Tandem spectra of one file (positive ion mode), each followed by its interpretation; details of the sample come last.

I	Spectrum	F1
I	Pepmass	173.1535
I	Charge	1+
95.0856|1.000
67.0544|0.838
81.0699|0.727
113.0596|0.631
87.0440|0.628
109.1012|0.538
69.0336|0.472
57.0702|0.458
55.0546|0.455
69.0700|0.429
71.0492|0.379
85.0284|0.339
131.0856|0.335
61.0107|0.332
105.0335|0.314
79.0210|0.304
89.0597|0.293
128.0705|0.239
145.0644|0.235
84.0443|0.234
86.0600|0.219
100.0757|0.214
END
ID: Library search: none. No formula scored well. Low-mass fragments fit 100.0757 C5H10NO+, 89.0597 C4H9O2+, 87.0440 C4H7O2+, 71.0492 C4H7O+, 69.0700 C5H9+, 57.0702 C4H9+, 55.0546 C4H7+. Eluted at 0.2 min.

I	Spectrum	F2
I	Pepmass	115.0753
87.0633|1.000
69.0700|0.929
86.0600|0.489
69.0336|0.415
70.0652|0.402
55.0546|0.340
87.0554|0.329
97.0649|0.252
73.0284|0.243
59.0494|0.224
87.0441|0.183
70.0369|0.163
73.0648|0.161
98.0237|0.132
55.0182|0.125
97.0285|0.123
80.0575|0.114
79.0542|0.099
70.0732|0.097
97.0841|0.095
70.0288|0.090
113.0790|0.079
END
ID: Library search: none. No formula scored well. Losses from the precursor: H2O to 97.0649, CH2O2 to 69.0700, C2H6O to 69.0336, C2H4O2 to 55.0546. Low-mass fragments fit 97.0649 C6H9O+, 87.0554 C3H7N2O+, 87.0441 C4H7O2+, 86.0600 C4H8NO+, 73.0648 C4H9O+, 73.0284 C3H5O2+, 70.0652 C4H8N+, 70.0288 C3H4NO+, 69.0700 C5H9+, 69.0336 C4H5O+, 59.0494 C3H7O+, 55.0546 C4H7+, 55.0182 C3H3O+. Eluted at 0.2 min.

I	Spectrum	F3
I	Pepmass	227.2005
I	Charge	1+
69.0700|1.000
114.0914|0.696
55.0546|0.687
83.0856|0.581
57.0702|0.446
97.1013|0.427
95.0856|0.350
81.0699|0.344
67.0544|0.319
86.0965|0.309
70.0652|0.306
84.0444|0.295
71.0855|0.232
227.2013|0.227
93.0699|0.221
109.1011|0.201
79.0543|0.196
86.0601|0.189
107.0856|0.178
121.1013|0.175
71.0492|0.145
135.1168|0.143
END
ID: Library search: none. No formula scored well. Low-mass fragments fit 109.1011 C8H13+, 97.1013 C7H13+, 95.0856 C7H11+, 83.0856 C6H11+, 81.0699 C6H9+, 71.0855 C5H11+, 71.0492 C4H7O+, 69.0700 C5H9+, 67.0544 C5H7+, 57.0702 C4H9+, 55.0546 C4H7+. Eluted at 0.2 min.

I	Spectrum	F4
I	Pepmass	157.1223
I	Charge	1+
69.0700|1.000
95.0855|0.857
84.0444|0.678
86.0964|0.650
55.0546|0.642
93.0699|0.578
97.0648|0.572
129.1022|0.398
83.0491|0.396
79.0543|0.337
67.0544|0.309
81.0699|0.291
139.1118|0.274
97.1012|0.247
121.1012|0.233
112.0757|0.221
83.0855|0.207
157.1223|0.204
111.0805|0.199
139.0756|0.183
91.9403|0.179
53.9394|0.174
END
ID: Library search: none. No formula scored well. Losses from the precursor: H2O to 139.1118, 2 H2O to 121.1012, C2H6O to 111.0805, C2H4O2 to 97.1012. Low-mass fragments fit 139.1118 C9H15O+, 129.1022 C6H13N2O+, 112.0757 C6H10NO+, 111.0805 C7H11O+, 97.1012 C7H13+, 97.0648 C6H9O+, 95.0855 C7H11+, 86.0964 C5H12N+, 84.0444 C4H6NO+, 83.0855 C6H11+, 83.0491 C5H7O+, 81.0699 C6H9+, 69.0700 C5H9+, 67.0544 C5H7+, 55.0546 C4H7+. Eluted at 0.2 min.

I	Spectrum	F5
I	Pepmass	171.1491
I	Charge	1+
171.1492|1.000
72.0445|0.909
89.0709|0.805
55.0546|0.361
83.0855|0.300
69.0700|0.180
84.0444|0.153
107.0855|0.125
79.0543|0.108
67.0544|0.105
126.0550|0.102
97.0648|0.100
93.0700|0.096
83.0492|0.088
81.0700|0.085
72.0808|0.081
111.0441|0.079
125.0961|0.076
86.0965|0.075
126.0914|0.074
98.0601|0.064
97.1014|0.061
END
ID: Likely formula C9H18N2O ([M+H]+, ion C9H19N2O+). Confidence 0.88. Eluted at 0.2 min.
Ranked candidates for C9H18N2O [M+H]+: 3-Cyclohexyl-1,1-dimethylurea, CN(C)C(=O)NC1CCCCC1 (0.22); other (0.78)
Peaks: 55.0546 = C4H7+; 67.0544 = C5H7+; 69.0700 = C5H9+; 72.0445 = C3H6NO+; 72.0808 = C4H10N+; 79.0543 = C6H7+; 81.0700 = C6H9+; 83.0492 = C5H7O+; 83.0855 = C6H11+; 84.0444 = C4H6NO+; 86.0965 = C5H12N+; 89.0709 = C3H9N2O+; 93.0700 = C7H9+; 97.0648 = C6H9O+; 97.1014 = C7H13+; 98.0601 = C5H8NO+; 107.0855 = C8H11+; 125.0961 = C8H13O+; 126.0914 = C7H12NO+; 171.1492 = C9H19N2O+ precursor

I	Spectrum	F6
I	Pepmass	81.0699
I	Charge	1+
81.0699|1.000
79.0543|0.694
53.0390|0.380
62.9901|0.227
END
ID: Ion formula C6H9+; adduct and structure open. Eluted at 0.2 min.

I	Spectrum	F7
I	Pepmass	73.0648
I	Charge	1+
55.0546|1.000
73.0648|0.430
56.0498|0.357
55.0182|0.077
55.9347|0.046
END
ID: Likely formula C4H8O ([M+H]+, ion C4H9O+). Confidence 0.95. Eluted at 0.2 min.
Ranked candidates for C4H8O [M+H]+: 2-methylpropanal, CC(C)C=O (0.39); Butanone, CCC(C)=O (0.11); other (0.50)
Peaks: 55.0546 = C4H7+; 73.0648 = C4H9O+ precursor

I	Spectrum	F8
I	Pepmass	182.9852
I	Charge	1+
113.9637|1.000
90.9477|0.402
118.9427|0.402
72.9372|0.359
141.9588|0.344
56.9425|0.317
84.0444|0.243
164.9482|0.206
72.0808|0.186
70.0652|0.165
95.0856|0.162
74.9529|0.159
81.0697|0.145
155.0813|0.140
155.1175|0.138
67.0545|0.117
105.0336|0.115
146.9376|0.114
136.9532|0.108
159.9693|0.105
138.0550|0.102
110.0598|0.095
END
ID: Reads as inorganic or metal-containing ion. Confidence 0.80. Eluted at 0.2 min.

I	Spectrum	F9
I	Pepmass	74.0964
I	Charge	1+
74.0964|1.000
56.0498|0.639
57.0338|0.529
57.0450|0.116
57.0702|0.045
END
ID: Best ion formula, uncertain: C4H12N+. May be an in-source fragment. Eluted at 0.2 min.

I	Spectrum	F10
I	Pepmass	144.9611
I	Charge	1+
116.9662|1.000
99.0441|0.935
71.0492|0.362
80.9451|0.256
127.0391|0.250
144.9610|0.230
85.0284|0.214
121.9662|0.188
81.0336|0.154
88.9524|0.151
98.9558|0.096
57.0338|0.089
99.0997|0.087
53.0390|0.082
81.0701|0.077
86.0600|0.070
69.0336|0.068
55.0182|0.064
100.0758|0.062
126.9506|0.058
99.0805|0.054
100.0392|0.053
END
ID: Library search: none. No formula scored well. Losses from the precursor: CO to 116.9662, CH2O2 + H2O to 80.9451. Eluted at 0.3 min.

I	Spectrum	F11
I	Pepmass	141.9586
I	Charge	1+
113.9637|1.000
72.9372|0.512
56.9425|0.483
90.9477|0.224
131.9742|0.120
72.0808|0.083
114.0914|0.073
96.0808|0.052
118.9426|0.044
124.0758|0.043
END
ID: Reads as inorganic or metal-containing ion. Confidence 0.80. Eluted at 0.3 min.

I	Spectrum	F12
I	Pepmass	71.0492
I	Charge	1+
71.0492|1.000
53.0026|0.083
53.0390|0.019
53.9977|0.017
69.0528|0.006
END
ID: Likely formula C4H6O ([M+H]+, ion C4H7O+). Eluted at 0.3 min.

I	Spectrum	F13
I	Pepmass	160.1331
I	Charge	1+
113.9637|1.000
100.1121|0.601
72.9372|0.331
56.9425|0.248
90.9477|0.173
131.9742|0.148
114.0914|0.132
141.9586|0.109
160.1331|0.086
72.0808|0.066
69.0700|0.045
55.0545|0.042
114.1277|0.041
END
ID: Best ion formula, uncertain: C8H18NO2+. Some main peaks are unassigned, so the spectrum may be mixed. Eluted at 0.3 min.

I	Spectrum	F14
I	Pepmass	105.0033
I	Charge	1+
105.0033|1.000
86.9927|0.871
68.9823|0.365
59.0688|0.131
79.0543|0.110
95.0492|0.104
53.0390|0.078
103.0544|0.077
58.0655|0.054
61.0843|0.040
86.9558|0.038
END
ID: Probably not a sample metabolite as such: magnesium adduct ion, MgCH5O4+. This scan alone may not settle the call. Confidence 0.90. Eluted at 0.3 min.

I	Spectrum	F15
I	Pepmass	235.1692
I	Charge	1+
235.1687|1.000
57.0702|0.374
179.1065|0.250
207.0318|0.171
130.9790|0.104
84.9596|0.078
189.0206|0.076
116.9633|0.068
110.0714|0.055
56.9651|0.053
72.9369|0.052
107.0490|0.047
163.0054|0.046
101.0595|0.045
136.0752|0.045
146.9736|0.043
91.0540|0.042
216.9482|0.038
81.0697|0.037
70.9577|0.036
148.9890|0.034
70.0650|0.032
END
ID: Likely formula C15H22O2 ([M+H]+, ion C15H23O2+). Eluted at 0.3 min.

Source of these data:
Instrument: Q Exactive
Method: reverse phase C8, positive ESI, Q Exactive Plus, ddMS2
Run type: blank
Study: Mice GIMap Large-Intestine Positive
